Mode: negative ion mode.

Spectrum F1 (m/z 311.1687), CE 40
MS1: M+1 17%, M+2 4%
72.9895 ... 20
81.1042 ... 23
125.9272 ... 20
183.0113 ... 377 <C8H7O3S->
184.0194 ... 49 <C8H8O3S-•>
223.2047 ... 30
301.7814 ... 39
301.8139 ... 23
311.1689 ... 999 <precursor>
What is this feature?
C17H27O3S-; most likely C17H28O3S as [M-H]-. No structure assigned. This scan alone may not settle the call. RT = 538 s.
Possible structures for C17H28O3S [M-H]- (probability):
  4-undecan-3-ylbenzenesulfonic acid, CCCCCCCCC(CC)c1ccc(S(=O)(=O)O)cc1 21%
  C11-LAS, CCCCCCC(CCCC)c1ccc(S(=O)(=O)O)cc1 18%
  4-undecylbenzenesulfonic acid, CCCCCCCCCCCc1ccc(S(=O)(=O)O)cc1 9%
  4-undecan-2-ylbenzenesulfonic acid, CCCCCCCCCC(C)c1ccc(S(=O)(=O)O)cc1 4%
  other 48%

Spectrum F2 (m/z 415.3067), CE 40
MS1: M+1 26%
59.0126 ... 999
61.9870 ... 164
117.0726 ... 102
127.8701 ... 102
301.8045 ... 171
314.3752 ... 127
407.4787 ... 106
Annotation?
Ion formula probably C23H43O6-. This scan alone may not settle the call. RT = 538 s

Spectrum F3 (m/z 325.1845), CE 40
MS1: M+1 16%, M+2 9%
56.9285 ... 23
61.9873 ... 40
79.0064 ... 24
183.0110 ... 312 <C8H7O3S->
184.0197 ... 28
190.8576 ... 24
197.0249 ... 25
224.8523 ... 24
301.7997 ... 45
325.1843 ... 999 <precursor>
Which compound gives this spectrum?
Composition C18H29O3S-; not identified further. Likely class: Benzene and substituted derivatives. This scan alone may not settle the call. RT = 538 s

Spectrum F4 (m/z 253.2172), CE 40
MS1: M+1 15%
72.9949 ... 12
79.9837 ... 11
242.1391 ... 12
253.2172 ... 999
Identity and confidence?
Ion formula probably C16H29O2-. This scan alone may not settle the call. RT = 539 s

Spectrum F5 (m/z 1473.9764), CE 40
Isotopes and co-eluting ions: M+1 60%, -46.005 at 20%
152.9949 ... 517 <C3H6O5P->
253.2170 ... 376 <C16H29O2->
279.2332 ... 162 <C18H31O2->
280.2372 ... 69
281.2484 ... 456 <C18H33O2->
282.2520 ... 70
301.7859 ... 98
671.4684 ... 104
745.4827 ... 137
1473.9727 ... 999 <precursor>
What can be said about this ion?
Ion formula probably C83H143O17P2-. Likely class: Glycerophospholipids. RT = 539 s

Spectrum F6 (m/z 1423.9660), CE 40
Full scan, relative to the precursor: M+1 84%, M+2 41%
152.9948 ... 617 <C3H6O5P->
253.2173 ... 695 <C16H29O2->
279.2331 ... 281 <C18H31O2->
281.2487 ... 515 <C18H33O2->
389.2098 ... 169 <C19H34O6P->
417.2418 ... 108 <C21H38O6P->
669.4511 ... 103
671.4661 ... 244
695.4659 ... 283
1423.9628 ... 999 <precursor>
What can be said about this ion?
Ion formula probably C79H141O17P2-. RT = 539 s

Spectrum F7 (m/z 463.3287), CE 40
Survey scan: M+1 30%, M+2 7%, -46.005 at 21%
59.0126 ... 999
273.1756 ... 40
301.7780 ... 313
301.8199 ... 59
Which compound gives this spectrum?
Ion formula probably C24H47O8-. This scan alone may not settle the call. RT = 539 s

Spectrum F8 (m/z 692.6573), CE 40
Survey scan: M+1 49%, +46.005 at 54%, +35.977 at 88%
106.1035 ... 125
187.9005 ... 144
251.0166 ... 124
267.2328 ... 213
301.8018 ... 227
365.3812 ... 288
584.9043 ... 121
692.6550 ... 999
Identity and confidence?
Ion formula probably C44H86NO4-. This scan alone may not settle the call. RT = 540 s

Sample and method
Organism or sample type: Homo sapiens; Rickettsia parkeri
Mass spectrometer: Thermo Q Exactive HF hybrid Orbitrap
Study design: Human A549 lung cells were infected with the obligate intracellular bacterium Rickettsia parkeri or mock-infected, and analysed by metabolomics and lipidomics after 4 days. The aim was to find host metabolic pathways depleted in infected cells that match pathways predicted to be lost in Rickettsiaceae.
Preparation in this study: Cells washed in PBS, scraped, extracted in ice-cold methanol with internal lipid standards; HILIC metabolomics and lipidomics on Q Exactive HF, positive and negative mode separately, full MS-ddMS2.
Run details: material: A549 cells; strain: A549; treatment: Rickettsia parkeri infection; time: 4 days
Title: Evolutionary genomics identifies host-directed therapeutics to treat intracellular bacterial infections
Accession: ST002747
